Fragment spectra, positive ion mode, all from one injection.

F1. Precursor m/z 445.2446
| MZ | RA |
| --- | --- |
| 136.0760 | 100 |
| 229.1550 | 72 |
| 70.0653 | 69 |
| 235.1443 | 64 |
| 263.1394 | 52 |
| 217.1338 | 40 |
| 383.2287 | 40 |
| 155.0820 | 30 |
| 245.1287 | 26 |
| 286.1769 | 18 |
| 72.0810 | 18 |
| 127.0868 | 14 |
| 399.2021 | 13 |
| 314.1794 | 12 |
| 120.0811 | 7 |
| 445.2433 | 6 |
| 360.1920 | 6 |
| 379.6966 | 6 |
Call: Mass differences fit C2H6O to 399.2021. Fragments with one fitting formula: 120.0811 C8H10N+, 72.0810 C4H10N+, 70.0653 C4H8N+. Often a marker: 70.0653 (proline immonium); isomers are possible. Retention time: 6.7 min.

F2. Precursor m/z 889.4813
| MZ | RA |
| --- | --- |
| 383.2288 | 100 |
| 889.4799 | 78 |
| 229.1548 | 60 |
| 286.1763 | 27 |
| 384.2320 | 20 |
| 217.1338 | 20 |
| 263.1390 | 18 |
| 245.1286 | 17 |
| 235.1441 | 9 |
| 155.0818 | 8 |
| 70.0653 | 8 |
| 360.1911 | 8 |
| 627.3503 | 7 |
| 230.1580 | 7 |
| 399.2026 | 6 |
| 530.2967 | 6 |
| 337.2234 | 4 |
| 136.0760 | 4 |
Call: Assigned ions: 229.1548 C11H21N2O3+, 217.1338 C13H17N2O+. [M+H]+ of C46H64N8O10; a weak lead is CCC(C)C(NC(=O)C1CCCN1C(=O)CNC(=O)C1CCCN1C(=O)C(Cc1ccccc1)NC(=O)C1CCCN1C(=O)C(Cc1ccc(O)cc1)NC(=O)C(N)C(C)C)C(=O)O or something close to it. Likely class: Carboxylic acids and derivatives. Retention time: 6.7 min.
Chance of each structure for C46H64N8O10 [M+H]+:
- CCC(C)C(NC(=O)C1CCCN1C(=O)CNC(=O)C1CCCN1C(=O)C(Cc1ccccc1)NC(=O)C1CCCN1C(=O)C(Cc1ccc(O)cc1)NC(=O)C(N)C(C)C)C(=O)O 38%
- something else 62%

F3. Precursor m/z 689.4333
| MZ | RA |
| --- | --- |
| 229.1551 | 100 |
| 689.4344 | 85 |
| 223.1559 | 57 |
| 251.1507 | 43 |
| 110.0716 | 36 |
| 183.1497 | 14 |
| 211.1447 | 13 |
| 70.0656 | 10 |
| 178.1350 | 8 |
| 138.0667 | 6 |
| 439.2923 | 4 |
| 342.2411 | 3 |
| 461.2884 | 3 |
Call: Main product ions: 229.1551 C11H21N2O3+, 211.1447 C11H19N2O2+, 183.1497 C10H19N2O+, 110.0716 C5H8N3+. [M+H]+ of C34H56N8O7; a weak lead is CC(C)CC(NC(=O)C1CCCN1C(=O)C(CC(C)C)NC(=O)C1CCCN1C(=O)C(CC(C)C)NC(=O)C(N)Cc1cnc[nH]1)C(=O)O or something close to it. Retention time: 5.9 min.
Chance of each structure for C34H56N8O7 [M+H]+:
- CC(C)CC(NC(=O)C1CCCN1C(=O)C(CC(C)C)NC(=O)C1CCCN1C(=O)C(CC(C)C)NC(=O)C(N)Cc1cnc[nH]1)C(=O)O 31%
- CC(C)CC(N)C(=O)NC(Cc1cnc[nH]1)C(=O)NC(CC(C)C)C(=O)N1CCCC1C(=O)NC(CC(C)C)C(=O)N1CCCC1C(=O)O 4%
- something else 65%

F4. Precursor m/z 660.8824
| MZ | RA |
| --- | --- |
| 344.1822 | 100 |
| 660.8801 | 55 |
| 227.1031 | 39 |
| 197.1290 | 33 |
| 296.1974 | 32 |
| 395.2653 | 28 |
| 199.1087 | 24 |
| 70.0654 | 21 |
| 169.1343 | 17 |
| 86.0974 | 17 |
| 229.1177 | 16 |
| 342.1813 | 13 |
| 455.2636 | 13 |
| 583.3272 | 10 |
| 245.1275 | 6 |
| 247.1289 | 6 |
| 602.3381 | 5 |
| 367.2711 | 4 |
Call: Fragments with one fitting formula: 86.0974 C5H12N+, 70.0654 C4H8N+. Often a marker: 86.0974 (leucine or isoleucine immonium), 70.0654 (proline immonium); isomers are possible. Retention time: 7.4 min.

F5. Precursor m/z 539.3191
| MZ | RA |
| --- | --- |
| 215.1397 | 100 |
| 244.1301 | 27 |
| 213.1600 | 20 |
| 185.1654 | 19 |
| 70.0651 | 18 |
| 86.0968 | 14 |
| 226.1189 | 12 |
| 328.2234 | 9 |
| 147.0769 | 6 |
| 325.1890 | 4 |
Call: Fragments with one fitting formula: 86.0968 C5H12N+, 70.0651 C4H8N+. Often a marker: 70.0651 (proline immonium); isomers are possible. Retention time: 6.1 min.

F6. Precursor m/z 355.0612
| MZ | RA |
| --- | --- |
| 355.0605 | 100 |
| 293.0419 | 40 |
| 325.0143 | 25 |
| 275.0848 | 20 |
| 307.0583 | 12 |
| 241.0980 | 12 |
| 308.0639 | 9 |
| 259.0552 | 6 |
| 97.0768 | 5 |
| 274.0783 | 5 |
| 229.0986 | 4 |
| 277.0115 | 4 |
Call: Peaks explained: 325.0143 C13H13N2O2S3+, 241.0980 C11H17N2O2S+. Likely formula C15H18N2O2S3 ([M+H]+, ion C15H19N2O2S3+). Retention time: 8.3 min.

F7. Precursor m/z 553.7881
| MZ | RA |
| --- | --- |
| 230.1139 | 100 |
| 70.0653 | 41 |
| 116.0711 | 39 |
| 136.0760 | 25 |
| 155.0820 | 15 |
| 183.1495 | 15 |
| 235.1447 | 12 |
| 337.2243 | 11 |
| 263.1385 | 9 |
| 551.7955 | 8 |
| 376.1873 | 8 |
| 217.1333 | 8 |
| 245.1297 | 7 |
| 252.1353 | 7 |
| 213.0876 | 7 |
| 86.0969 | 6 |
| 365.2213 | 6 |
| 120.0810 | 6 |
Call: Fragments with one fitting formula: 116.0711 C5H10NO2+, 86.0969 C5H12N+, 70.0653 C4H8N+. Often a marker: 70.0653 (proline immonium); isomers are possible. Retention time: 6.2 min.

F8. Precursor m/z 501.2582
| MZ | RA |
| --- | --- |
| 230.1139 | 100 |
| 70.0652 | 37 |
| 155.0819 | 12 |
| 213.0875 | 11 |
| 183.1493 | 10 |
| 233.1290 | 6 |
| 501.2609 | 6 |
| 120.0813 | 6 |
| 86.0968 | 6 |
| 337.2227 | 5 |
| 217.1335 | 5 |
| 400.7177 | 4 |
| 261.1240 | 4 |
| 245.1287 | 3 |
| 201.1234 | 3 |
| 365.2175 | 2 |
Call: Fragments with one fitting formula: 86.0968 C5H12N+, 70.0652 C4H8N+. Often a marker: 70.0652 (proline immonium); isomers are possible. Retention time: 6.0 min.

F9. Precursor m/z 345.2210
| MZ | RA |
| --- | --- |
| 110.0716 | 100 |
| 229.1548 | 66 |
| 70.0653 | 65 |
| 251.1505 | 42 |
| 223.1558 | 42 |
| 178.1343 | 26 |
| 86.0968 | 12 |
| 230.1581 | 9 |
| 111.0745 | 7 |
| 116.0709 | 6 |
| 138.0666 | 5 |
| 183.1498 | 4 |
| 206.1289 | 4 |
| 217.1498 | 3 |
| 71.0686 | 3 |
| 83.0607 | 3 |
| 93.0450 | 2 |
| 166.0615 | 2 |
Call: Fragments with one fitting formula: 116.0709 C5H10NO2+, 86.0968 C5H12N+, 70.0653 C4H8N+. Often a marker: 70.0653 (proline immonium); isomers are possible. Retention time: 5.9 min.

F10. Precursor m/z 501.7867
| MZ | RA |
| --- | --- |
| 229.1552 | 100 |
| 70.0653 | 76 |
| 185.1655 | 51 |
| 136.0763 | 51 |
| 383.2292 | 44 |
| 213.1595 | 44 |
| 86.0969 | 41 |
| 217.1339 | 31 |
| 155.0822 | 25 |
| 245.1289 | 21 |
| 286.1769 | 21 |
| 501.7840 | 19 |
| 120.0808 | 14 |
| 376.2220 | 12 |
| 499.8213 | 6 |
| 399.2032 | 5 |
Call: Fragments with one fitting formula: 86.0969 C5H12N+, 70.0653 C4H8N+. Often a marker: 86.0969 (leucine or isoleucine immonium), 70.0653 (proline immonium); isomers are possible. Retention time: 7.1 min.

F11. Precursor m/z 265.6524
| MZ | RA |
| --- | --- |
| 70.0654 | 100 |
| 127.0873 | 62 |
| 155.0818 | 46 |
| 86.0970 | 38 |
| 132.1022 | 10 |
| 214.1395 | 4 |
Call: No annotation. Retention time: 5.8 min.

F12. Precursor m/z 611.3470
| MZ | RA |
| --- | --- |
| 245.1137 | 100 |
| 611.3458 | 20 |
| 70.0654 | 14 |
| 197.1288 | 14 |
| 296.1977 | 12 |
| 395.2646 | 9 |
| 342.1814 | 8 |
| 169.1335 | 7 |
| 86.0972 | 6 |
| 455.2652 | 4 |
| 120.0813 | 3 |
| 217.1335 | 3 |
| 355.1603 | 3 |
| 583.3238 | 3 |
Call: Fragments with one fitting formula: 86.0972 C5H12N+, 70.0654 C4H8N+. Retention time: 6.9 min.

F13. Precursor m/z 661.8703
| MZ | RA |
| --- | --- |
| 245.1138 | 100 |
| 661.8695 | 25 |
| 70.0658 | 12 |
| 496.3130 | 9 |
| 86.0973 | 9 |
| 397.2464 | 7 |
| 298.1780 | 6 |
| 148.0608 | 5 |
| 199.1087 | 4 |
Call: Fragments with one fitting formula: 86.0973 C5H12N+, 70.0658 C4H8N+. Retention time: 7.0 min.

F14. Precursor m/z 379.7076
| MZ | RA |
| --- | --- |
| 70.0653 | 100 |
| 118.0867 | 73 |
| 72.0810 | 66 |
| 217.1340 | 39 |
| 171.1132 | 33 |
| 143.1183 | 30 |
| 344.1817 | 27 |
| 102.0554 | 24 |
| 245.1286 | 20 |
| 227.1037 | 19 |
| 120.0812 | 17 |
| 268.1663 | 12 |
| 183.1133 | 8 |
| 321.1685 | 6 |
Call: Fragments with one fitting formula: 118.0867 C5H12NO2+, 72.0810 C4H10N+, 70.0653 C4H8N+. Often a marker: 70.0653 (proline immonium); isomers are possible. Retention time: 5.8 min.

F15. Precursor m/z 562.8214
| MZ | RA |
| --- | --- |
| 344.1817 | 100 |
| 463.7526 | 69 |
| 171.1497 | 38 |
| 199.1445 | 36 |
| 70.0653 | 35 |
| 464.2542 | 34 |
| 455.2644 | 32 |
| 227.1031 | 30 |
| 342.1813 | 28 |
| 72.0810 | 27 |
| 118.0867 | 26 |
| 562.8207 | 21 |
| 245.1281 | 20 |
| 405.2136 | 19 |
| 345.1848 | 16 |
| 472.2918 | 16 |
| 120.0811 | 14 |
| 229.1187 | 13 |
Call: Fragments with one fitting formula: 118.0867 C5H12NO2+, 72.0810 C4H10N+, 70.0653 C4H8N+. Often a marker: 70.0653 (proline immonium); isomers are possible. Retention time: 6.7 min.

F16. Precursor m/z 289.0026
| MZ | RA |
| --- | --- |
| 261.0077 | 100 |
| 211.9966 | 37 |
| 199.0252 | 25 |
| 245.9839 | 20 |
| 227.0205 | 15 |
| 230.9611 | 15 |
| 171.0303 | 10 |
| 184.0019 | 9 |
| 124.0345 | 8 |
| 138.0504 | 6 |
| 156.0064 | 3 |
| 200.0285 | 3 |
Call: Likely formula C11H12O3S3 ([M+H]+, ion C11H13O3S3+). Retention time: 7.5 min.
Chance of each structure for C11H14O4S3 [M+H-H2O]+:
- CSc1c(O)c(SC)c(SC)c(O)c1CC(=O)O 11%
- something else 89%

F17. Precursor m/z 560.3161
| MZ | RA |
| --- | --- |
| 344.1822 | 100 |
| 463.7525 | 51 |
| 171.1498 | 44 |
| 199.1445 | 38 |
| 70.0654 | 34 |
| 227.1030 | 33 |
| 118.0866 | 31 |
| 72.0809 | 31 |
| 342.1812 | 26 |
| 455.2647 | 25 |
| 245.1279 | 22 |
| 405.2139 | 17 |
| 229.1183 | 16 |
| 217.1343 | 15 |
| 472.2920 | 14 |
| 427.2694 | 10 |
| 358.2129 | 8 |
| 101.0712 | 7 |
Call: Fragments with one fitting formula: 118.0866 C5H12NO2+, 72.0809 C4H10N+, 70.0654 C4H8N+. Often a marker: 70.0654 (proline immonium); isomers are possible. Retention time: 6.7 min.

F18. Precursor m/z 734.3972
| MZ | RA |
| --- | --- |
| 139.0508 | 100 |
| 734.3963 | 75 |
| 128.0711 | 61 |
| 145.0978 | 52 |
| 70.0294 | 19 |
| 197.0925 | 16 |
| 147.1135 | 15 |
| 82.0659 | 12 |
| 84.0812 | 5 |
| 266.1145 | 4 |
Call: Fragments with one fitting formula: 84.0812 C5H10N+, 82.0659 C5H8N+, 70.0294 C3H4NO+. Retention time: 9.7 min.

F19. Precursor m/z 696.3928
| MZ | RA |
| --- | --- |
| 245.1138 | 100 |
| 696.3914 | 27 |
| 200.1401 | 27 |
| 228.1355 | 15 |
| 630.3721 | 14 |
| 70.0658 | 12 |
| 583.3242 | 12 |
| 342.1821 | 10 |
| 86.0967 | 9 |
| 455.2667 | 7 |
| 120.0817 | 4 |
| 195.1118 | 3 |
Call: Fragments with one fitting formula: 86.0967 C5H12N+, 70.0658 C4H8N+. Retention time: 7.6 min.

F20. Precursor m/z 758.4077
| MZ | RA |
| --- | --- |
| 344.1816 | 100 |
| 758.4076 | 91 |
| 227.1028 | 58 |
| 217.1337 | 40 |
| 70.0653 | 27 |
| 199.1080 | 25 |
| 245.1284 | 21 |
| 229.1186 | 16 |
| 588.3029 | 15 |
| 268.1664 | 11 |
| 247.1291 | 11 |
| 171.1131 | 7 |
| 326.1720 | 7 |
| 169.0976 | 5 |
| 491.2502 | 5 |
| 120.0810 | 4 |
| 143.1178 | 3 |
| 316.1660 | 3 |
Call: Likely formula C37H55N7O10 ([M+H]+, ion C37H56N7O10+). Retention time: 5.8 min.
Chance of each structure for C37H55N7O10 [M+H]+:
- CC(NC(=O)C(N)C(C)C)C(=O)N1CCCC1C(=O)NC(Cc1ccccc1)C(=O)N1CCCC1C(=O)NC(CCC(=O)O)C(=O)NC(C(=O)O)C(C)C (in silico) 15%
- something else 85%

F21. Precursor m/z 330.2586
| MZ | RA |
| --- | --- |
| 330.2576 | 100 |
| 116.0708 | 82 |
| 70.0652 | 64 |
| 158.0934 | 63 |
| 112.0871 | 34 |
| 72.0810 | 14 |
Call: Fragments with one fitting formula: 116.0708 C5H10NO2+, 72.0810 C4H10N+, 70.0652 C4H8N+. Often a marker: 70.0652 (proline immonium); isomers are possible. Retention time: 7.5 min.

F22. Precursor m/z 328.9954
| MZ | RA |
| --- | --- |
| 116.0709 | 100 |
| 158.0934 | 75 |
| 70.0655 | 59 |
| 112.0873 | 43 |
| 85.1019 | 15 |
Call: Fragments with one fitting formula: 116.0709 C5H10NO2+, 85.1019 C6H13+, 70.0655 C4H8N+. Often a marker: 70.0655 (proline immonium); isomers are possible. Retention time: 7.5 min.

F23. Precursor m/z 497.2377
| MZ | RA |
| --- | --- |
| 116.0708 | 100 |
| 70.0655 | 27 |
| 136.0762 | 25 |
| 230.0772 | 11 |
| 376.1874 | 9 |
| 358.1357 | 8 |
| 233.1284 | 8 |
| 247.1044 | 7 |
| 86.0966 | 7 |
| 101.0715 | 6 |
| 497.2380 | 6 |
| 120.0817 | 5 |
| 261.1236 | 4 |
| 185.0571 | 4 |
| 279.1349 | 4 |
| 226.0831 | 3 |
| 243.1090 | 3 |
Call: Fragments with one fitting formula: 116.0708 C5H10NO2+, 86.0966 C5H12N+, 70.0655 C4H8N+. Often a marker: 70.0655 (proline immonium); isomers are possible. Retention time: 6.1 min.

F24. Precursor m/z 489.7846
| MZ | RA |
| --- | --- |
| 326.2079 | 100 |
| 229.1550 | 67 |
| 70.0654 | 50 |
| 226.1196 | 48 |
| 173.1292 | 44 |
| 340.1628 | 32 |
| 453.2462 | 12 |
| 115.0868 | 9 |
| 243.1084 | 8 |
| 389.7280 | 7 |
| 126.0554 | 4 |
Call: Fragments with one fitting formula: 115.0868 C5H11N2O+, 70.0654 C4H8N+. Often a marker: 70.0654 (proline immonium); isomers are possible. Retention time: 6.0 min.

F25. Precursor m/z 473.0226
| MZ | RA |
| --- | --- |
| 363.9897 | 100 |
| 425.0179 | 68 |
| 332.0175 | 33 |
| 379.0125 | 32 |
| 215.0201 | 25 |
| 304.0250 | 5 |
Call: Probably not a sample metabolite as such: iron adduct ion, FeC14H20NO12Na+. Retention time: 9.8 min.

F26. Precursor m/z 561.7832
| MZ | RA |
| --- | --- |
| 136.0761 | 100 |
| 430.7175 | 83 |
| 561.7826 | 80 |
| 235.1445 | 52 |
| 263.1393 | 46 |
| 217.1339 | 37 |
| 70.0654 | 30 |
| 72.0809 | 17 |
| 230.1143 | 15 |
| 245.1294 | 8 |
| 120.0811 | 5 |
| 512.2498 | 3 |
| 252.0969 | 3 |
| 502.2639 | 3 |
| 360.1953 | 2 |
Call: Fragments with one fitting formula: 72.0809 C4H10N+, 70.0654 C4H8N+. Often a marker: 70.0654 (proline immonium); isomers are possible. Retention time: 6.2 min.

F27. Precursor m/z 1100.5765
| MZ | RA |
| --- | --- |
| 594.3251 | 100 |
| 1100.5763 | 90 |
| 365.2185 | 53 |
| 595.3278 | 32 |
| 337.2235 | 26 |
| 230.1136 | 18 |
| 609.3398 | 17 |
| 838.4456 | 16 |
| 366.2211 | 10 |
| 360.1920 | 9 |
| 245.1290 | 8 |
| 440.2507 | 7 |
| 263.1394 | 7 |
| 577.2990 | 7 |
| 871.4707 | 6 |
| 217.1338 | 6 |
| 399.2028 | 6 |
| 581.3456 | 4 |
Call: Peaks explained: 263.1394 C14H19N2O3+, 217.1338 C13H17N2O+. Composition C55H78N11O13+; not identified further. Retention time: 6.3 min.

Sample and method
Organism: Burkholderia cenocepacia
Mass spectrometer: impact II
Medium: LB
Strain: J2315
Extract: C18 solid-phase extraction
Treatment: vehicle (DMSO)
Time: 24 h
Project: Burkholderia trimethoprim SCFM2vsLB
Tags: Burkholderia cenocepacia, artificial CF sputum media, trimethoprim
